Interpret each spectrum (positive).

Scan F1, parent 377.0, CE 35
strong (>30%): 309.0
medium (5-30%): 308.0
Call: Likely inorganic or metal-containing ion. This scan alone may not settle the call. tR 505 s.

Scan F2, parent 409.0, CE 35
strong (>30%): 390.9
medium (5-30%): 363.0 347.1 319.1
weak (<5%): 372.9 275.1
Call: Likely inorganic or metal-containing ion. This scan alone may not settle the call. tR 594 s.

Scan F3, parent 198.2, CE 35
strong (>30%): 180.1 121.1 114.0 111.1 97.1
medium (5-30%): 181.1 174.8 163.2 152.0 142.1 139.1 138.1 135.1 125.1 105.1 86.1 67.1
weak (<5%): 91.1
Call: Ion formula probably C12H24NO+. This scan alone may not settle the call. tR 579 s.

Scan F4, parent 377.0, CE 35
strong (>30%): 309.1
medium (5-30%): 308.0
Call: Likely inorganic or metal-containing ion. This scan alone may not settle the call. tR 510 s.

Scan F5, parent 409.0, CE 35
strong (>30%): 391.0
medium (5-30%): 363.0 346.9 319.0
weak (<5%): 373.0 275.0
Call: Likely inorganic or metal-containing ion. This scan alone may not settle the call. tR 596 s.

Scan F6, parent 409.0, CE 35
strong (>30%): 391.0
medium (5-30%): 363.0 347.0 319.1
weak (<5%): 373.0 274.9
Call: Likely inorganic or metal-containing ion. This scan alone may not settle the call. tR 597 s.

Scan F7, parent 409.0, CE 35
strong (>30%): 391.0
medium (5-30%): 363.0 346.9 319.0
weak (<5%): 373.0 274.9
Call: Likely inorganic or metal-containing ion. tR 592 s.

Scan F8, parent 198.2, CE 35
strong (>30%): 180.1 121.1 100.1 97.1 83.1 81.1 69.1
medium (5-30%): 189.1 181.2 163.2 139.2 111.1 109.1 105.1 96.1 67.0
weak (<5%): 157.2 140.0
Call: Ion formula probably C12H24NO+. This scan alone may not settle the call. tR 577 s.

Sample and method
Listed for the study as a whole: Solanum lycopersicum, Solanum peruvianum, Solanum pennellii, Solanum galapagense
Instrument: LTQ-FT (Thermo Fisher Scientific)
Sample metadata: organism: Solanum lycopersicum; tissue: fruit; cultivar: Furikoma
Project: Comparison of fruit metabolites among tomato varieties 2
